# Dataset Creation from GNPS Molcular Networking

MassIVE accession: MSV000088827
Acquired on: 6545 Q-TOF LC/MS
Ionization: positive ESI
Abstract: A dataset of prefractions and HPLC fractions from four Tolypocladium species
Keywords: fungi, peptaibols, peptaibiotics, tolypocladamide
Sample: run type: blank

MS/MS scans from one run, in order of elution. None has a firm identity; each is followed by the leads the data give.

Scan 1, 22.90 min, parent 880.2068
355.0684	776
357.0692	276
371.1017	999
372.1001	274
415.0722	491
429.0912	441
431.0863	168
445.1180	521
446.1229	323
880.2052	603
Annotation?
Likely siloxane background ion. Confidence 0.95.

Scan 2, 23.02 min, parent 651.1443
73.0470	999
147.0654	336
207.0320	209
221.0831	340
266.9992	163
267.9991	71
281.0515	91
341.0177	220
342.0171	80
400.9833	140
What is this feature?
Likely siloxane background ion. Confidence 0.95.

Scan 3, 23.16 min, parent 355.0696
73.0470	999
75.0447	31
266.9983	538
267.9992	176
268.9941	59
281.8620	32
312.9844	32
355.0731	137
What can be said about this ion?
Likely siloxane background ion. Confidence 0.95.

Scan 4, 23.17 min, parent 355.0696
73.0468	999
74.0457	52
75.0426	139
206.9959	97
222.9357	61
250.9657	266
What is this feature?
Likely siloxane background ion. Confidence 0.95.

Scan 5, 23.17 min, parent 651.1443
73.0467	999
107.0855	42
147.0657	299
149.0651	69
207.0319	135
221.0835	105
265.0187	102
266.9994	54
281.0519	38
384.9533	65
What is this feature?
Likely siloxane background ion. Confidence 0.95.

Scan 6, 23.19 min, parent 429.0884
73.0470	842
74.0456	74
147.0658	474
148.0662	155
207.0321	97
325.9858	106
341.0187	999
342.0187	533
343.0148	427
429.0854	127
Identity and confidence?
Likely siloxane background ion. Confidence 0.95.

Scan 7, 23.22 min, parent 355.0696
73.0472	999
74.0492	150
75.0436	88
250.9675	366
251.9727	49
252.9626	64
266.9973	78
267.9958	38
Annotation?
Likely siloxane background ion. Confidence 0.95.

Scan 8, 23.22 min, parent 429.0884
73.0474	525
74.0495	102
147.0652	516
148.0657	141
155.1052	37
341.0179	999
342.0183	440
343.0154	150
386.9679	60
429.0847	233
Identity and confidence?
Likely siloxane background ion. Confidence 0.95.
